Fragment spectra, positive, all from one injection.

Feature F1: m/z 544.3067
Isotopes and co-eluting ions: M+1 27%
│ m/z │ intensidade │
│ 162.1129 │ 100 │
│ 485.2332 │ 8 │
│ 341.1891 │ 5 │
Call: Tentative formulas, best first: C34H42NO5+ (score 0.63, explains 89%). Assuming C34H42NO5+: assigned ions: 485.2332 C31H33O5+, 162.1129 C7H16NO3+. Retention 6.6 min. Energy setting: 30.

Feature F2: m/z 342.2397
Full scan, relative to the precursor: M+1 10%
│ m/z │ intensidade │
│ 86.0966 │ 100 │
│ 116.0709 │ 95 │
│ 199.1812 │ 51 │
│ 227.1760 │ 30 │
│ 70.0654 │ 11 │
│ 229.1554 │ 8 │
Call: [M+H]+ of C17H31N3O4; a weak lead is Ile-Ile-Pro, CCC(C)C(N)C(=O)NC(C(=O)N1CCCC1C(=O)O)C(C)CC or something close to it. Likely class: Carboxylic acids and derivatives. Retention 6.6 min. Energy setting: 30.
Possible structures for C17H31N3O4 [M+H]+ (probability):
Ile-Ile-Pro, CCC(C)C(N)C(=O)NC(C(=O)N1CCCC1C(=O)O)C(C)CC 0.25
Ile-Leu-Pro, CCC(C)C(N)C(=O)NC(CC(C)C)C(=O)N1CCCC1C(=O)O 0.08
Leu-Ile-Pro, CCC(C)C(NC(=O)C(N)CC(C)C)C(=O)N1CCCC1C(=O)O 0.05
Leu-Leu-Pro, CC(C)CC(N)C(=O)NC(CC(C)C)C(=O)N1CCCC1C(=O)O 0.05
none of these 0.57
Assigned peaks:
70.0654 C4H8N+
86.0966 C5H12N+
116.0709 C5H10NO2+
199.1812 C11H23N2O+
227.1760 C12H23N2O2+
229.1554 C11H21N2O3+

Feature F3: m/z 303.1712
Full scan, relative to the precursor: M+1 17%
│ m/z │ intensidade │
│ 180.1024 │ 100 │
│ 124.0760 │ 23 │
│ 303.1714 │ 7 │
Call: Ion formula probably C17H23N2O3+. Retention 6.5 min. Energy setting: 30.
Assigned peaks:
124.0760 C7H10NO+
180.1024 C10H14NO2+
303.1714 C17H23N2O3+ precursor

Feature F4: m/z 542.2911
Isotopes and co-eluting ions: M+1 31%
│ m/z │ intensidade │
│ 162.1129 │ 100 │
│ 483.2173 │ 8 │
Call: Tentative formulas, best first: C34H40NO5+ (score 0.76, explains 91%); C26H44N3O7S+ (score 0.17, explains 91%). Assuming C34H40NO5+: fragments: 483.2173 C31H31O5+, 162.1129 C7H16NO3+. Retention 6.7 min. Energy setting: 30.

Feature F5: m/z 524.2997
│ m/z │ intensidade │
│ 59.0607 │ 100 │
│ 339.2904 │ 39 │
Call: Composition C24H47NO9P+; not identified further. Some main peaks are unassigned, so the spectrum may be mixed. The spectrum may be mixed. Retention 6.5 min. Energy setting: 30.

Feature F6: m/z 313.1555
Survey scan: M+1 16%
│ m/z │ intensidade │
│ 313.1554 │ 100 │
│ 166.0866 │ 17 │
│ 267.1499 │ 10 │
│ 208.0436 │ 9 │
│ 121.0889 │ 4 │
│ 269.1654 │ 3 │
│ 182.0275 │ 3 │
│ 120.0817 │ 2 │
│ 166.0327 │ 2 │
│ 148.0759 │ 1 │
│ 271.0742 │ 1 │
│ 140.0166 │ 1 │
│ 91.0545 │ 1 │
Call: Likely formula C18H20N2O3 ([M+H]+, ion C18H21N2O3+). Likely class: Carboxylic acids and derivatives. Retention 6.6 min. Energy setting: 30.
Assigned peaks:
91.0545 C7H7+
120.0817 C8H10N+
121.0889 C8H11N+•
148.0759 C9H10NO+
166.0866 C9H12NO2+
267.1499 C17H19N2O+ (loss of CH2O2)
269.1654 C17H21N2O+ (loss of CO2)
313.1554 C18H21N2O3+ precursor

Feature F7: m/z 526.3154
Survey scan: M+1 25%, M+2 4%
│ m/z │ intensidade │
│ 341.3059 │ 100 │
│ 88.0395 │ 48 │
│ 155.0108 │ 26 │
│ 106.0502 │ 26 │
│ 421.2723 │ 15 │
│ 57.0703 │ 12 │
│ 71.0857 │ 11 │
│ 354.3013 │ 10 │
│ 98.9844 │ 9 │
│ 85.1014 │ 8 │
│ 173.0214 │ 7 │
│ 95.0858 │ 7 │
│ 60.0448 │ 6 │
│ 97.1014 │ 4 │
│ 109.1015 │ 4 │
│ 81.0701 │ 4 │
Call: A weak lead: LPS 18:0, C24H48NO9P, [M+H]+. Retention 6.5 min. Energy setting: 30.
Assigned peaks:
57.0703 C4H9+
60.0448 C2H6NO+
71.0857 C5H11+
81.0701 C6H9+
85.1014 C6H13+
88.0395 C3H6NO2+
95.0858 C7H11+
97.1014 C7H13+
98.9844 H4O4P+
106.0502 C3H8NO3+
109.1015 C8H13+
155.0108 C3H8O5P+
173.0214 C3H10O6P+
341.3059 C21H41O3+
354.3013 C21H40NO3+
421.2723 C21H42O6P+

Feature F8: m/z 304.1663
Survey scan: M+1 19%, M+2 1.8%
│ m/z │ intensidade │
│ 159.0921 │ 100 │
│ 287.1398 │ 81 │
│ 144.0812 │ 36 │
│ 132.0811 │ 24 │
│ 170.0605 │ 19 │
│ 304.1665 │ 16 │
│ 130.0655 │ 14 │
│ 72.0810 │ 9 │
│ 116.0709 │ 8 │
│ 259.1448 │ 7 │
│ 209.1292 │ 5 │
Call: Likely tryptophylvaline, CC(C)C(NC(=O)C(N)Cc1c[nH]c2ccccc12)C(=O)O or a close isomer (C16H21N3O3, [M+H]+). Likely class: Carboxylic acids and derivatives. Retention 6.6 min. Energy setting: 30.
Possible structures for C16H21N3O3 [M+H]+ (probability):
tryptophylvaline, CC(C)C(NC(=O)C(N)Cc1c[nH]c2ccccc12)C(=O)O 0.75
none of these 0.25
Assigned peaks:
72.0810 C4H10N+
116.0709 C5H10NO2+
130.0655 C9H8N+
132.0811 C9H10N+
144.0812 C10H10N+
159.0921 C10H11N2+
170.0605 C11H8NO+
209.1292 C11H17N2O2+ (loss of C5H5NO)
259.1448 C15H19N2O2+ (loss of CH3NO)
287.1398 C16H19N2O3+ (loss of NH3)
304.1665 C16H22N3O3+ precursor

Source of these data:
Species: Homo sapiens
Acquired on: Thermo Q Exactive Plus Orbitrap
Method: HILIC, positive mode
Time: time point 16
Material: jejunum lumen supernatant
Sample metadata: factor: Time point 16
Data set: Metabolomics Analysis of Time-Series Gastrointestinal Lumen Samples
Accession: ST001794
